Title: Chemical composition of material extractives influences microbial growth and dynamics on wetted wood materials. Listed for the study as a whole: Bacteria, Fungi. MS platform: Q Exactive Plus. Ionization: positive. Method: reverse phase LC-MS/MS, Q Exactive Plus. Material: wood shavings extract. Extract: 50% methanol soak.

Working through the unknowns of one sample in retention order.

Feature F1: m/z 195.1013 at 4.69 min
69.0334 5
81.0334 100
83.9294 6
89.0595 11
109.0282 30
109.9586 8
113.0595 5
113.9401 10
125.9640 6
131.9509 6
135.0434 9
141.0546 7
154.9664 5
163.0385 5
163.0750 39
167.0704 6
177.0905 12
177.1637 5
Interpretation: Fragments with one fitting formula: 89.0595 C4H9O2+.

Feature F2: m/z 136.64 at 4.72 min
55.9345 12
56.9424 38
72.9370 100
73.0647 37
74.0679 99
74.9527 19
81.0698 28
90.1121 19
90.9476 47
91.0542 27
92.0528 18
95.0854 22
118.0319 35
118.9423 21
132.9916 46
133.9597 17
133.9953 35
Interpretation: No confident match or formula.

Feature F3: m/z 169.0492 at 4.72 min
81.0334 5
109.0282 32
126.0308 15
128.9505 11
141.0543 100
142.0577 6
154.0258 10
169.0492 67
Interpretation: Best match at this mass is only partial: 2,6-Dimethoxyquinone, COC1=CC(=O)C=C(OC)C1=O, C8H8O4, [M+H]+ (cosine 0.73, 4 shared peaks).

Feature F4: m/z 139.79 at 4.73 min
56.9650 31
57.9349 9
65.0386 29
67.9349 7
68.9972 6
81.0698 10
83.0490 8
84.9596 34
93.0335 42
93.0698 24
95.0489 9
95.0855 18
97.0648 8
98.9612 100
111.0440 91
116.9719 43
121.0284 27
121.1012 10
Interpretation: No confident match or formula.

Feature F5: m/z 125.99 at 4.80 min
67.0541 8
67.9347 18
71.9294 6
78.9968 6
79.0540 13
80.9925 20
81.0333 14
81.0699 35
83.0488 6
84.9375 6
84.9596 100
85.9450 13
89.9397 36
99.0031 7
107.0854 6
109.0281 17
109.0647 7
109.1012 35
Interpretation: Unknown.

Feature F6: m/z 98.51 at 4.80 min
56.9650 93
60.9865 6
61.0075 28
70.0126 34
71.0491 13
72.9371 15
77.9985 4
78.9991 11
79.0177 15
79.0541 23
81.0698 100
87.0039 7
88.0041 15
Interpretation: Not annotated.

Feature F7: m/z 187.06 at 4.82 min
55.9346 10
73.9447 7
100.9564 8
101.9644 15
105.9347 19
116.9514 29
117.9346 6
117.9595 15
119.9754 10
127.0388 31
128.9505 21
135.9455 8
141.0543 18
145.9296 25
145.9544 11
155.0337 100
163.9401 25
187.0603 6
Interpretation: No annotation.

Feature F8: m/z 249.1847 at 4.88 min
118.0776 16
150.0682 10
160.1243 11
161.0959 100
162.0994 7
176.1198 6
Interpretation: Not annotated.

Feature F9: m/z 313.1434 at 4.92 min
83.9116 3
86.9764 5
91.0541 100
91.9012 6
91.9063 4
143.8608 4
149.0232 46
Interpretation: Fragments with one fitting formula: 91.0541 C7H7+.

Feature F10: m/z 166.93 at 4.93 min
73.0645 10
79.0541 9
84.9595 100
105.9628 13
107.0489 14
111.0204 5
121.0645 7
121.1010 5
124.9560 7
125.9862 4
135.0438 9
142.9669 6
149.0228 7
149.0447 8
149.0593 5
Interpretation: No confident match or formula.

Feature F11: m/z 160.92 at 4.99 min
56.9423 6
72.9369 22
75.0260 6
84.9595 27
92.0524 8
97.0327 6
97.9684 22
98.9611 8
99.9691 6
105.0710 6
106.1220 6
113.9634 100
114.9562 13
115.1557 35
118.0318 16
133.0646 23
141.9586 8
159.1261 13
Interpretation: Likely inorganic or metal-containing ion.

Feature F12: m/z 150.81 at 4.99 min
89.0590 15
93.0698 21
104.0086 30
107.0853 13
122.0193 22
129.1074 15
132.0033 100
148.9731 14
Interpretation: No confident match or formula.

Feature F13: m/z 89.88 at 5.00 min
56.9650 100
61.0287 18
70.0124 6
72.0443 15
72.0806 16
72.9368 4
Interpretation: Not annotated.

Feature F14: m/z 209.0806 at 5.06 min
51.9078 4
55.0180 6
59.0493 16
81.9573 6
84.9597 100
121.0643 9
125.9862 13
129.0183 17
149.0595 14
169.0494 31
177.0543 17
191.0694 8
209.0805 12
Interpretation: Fragments with one fitting formula: 59.0493 C3H7O+, 55.0180 C3H3O+.

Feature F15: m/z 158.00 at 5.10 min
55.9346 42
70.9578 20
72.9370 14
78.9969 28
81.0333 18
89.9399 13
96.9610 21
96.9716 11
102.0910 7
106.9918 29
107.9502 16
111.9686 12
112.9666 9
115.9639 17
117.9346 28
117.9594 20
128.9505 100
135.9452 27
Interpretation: Likely inorganic or metal-containing ion.
